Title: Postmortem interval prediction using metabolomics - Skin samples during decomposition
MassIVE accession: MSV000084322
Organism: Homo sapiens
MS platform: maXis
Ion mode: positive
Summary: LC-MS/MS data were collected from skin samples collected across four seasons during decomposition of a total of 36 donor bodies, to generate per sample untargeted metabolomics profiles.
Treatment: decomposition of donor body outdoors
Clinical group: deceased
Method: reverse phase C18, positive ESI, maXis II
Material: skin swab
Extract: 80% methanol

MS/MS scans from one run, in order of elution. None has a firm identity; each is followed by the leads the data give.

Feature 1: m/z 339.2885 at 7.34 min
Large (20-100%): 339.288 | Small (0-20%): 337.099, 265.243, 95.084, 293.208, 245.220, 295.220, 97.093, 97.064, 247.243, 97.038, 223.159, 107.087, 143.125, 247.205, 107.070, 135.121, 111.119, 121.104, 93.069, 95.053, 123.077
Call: Best ion formula, uncertain: C21H39O3+. A better scan would help confirm this.

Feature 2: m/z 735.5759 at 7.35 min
Large (20-100%): 379.282, 380.286 | Small (0-20%): 275.201, 236.145, 733.484, 733.452, 379.210, 419.276 [C23H40NaO5+], 381.284, 337.096, 319.223 [C18H32NaO3+], 380.240, 393.253, 251.129 [C14H19O4+], 732.483, 579.360, 339.311, 256.153, 420.254, 151.080, 453.202
Call: Best ion formula, uncertain: C42H80NaO8+. A better scan would help confirm this. Confidence 0.81.

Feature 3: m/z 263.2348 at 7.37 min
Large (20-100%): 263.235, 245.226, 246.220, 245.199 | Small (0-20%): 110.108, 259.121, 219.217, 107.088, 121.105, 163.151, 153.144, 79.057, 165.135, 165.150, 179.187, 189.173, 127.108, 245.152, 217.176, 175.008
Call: The ion is C18H31O+. A better scan would help confirm this.

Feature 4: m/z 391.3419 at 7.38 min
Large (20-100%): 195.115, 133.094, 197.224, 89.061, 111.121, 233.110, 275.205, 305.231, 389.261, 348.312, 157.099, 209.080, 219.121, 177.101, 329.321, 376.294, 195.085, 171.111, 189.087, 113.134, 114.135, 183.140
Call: Best ion formula, uncertain: C22H47O5+. A better scan would help confirm this.

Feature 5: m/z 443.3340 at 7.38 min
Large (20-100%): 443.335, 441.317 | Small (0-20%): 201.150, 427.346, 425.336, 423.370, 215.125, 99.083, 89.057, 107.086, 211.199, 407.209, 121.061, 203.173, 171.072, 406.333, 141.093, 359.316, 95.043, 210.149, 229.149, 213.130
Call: By mass alone: 141.093 C8H13O2+, 107.086 C8H11+. Formula: undetermined. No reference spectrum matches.

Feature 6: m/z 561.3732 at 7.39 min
Large (20-100%): 561.375 [C31H54NaO7+ (precursor)], 267.157, 249.145 [C13H22NaO3+], 207.135 [C11H20NaO2+] | Small (0-20%): 335.220, 207.101, 250.151, 268.161, 251.118, 298.128, 165.087 [C8H14NaO2+], 501.351 [C29H50NaO5+ (loss of C2H4O2)], 559.379, 208.147, 263.235, 543.396, 336.220, 543.464, 544.464, 264.225, 97.103 [C7H13+], 252.129
Call: Best ion formula, uncertain: C31H54NaO7+. Confidence 0.53.

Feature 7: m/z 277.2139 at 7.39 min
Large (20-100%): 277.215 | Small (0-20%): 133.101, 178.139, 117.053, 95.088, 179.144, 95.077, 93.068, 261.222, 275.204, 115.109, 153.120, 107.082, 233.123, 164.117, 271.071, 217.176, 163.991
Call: Best ion formula, uncertain: C18H29O2+. A better scan would help confirm this.

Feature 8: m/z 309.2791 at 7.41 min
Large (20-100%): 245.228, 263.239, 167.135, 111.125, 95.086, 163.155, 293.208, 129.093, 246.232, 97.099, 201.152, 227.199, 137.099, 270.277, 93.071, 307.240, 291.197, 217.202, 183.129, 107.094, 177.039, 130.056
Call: Best ion formula, uncertain: C20H37O2+. Some main peaks are unassigned, so the spectrum may be mixed.

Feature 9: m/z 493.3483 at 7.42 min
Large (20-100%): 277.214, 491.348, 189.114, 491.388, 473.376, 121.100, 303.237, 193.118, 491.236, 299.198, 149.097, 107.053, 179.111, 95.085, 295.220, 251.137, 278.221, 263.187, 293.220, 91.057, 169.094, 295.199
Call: Best ion formula, uncertain: C27H50NaO6+. This ion alone may not settle the call. Some main peaks are unassigned, so the spectrum may be mixed.

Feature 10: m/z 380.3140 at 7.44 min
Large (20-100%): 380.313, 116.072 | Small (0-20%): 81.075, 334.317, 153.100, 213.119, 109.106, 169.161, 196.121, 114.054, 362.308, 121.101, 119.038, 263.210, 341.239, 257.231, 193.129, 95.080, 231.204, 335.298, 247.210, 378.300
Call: Best ion formula, uncertain: C23H42NO3+.

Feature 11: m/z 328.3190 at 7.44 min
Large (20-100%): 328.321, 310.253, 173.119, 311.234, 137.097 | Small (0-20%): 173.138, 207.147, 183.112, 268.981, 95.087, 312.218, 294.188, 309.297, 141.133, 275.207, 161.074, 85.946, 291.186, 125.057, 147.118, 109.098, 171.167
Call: Best ion formula, uncertain: C20H42NO2+. A better scan would help confirm this. Some main peaks are unassigned, so the spectrum may be mixed.

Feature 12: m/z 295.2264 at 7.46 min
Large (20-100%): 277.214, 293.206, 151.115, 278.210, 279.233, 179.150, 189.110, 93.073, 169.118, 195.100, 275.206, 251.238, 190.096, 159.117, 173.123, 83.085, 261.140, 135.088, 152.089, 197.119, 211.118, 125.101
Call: Neutral losses: CO2 to 251.238. By mass alone: 83.085 C6H11+. Formula: undetermined. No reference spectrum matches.

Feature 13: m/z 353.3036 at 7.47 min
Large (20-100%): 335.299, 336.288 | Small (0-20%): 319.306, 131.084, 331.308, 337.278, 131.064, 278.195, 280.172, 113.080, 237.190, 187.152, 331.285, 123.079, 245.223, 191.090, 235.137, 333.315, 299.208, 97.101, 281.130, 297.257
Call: By mass alone: 97.101 C7H13+. Formula: undetermined. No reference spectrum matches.

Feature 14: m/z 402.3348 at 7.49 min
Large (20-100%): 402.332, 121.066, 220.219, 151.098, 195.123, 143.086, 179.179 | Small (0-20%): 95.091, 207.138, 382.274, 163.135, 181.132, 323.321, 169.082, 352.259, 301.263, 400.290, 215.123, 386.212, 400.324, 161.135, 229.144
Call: Tentative formulas, best first: C26H44NO2+ 0.51. Top candidate: [M+H]+ of C26H43NO2. Assuming C26H44NO2+: main product ions: 207.138 C13H19O2+, 179.179 C13H23+, 143.086 C11H11+, 121.066 C8H9O+. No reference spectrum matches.

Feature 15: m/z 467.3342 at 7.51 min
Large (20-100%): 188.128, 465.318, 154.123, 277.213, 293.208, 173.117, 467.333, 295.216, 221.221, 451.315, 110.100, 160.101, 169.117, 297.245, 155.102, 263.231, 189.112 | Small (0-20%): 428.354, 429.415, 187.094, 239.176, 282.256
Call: Formula: undetermined. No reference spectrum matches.

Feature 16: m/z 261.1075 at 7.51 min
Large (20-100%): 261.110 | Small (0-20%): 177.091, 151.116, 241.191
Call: The ion is C13H18NaO4+. This ion alone may not settle the call.

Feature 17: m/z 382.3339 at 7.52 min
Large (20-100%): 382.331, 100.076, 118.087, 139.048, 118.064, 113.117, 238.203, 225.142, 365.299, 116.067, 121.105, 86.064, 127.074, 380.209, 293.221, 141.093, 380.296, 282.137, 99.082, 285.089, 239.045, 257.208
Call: The ion is C23H44NO3+. A better scan would help confirm this. Some main peaks are unassigned, so the spectrum may be mixed.

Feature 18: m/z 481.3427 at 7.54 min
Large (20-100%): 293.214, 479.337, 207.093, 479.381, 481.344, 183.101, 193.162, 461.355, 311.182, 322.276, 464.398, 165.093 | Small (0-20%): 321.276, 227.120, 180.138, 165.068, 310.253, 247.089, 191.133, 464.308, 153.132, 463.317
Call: Best ion formula, uncertain: C30H50KO2+. This ion alone may not settle the call. Some main peaks are unassigned, so the spectrum may be mixed.

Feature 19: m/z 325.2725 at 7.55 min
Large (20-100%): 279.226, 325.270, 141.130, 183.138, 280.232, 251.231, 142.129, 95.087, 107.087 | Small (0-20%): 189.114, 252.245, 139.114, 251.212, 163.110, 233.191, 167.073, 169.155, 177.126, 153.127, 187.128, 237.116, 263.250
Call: By mass alone: 107.087 C8H11+, 95.087 C7H11+. Formula: undetermined. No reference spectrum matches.

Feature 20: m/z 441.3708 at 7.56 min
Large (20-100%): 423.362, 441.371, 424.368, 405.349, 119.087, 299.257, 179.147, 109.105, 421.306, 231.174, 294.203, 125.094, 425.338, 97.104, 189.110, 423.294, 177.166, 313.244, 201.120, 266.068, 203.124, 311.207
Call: Best ion formula, uncertain: C30H49O2+. Some main peaks are unassigned, so the spectrum may be mixed.

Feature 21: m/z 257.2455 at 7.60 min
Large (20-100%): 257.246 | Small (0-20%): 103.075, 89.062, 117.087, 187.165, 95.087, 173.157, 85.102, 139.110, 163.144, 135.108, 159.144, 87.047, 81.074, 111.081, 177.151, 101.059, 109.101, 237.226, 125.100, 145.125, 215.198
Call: The ion is C16H33O2+.

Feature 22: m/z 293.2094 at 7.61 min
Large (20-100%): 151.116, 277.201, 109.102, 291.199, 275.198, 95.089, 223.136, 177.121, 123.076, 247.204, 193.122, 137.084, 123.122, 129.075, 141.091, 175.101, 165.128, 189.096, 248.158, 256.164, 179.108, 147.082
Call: Neutral losses: H2O to 275.198, CH2O2 to 247.204. By mass alone: 109.102 C8H13+. Formula: undetermined. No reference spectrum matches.
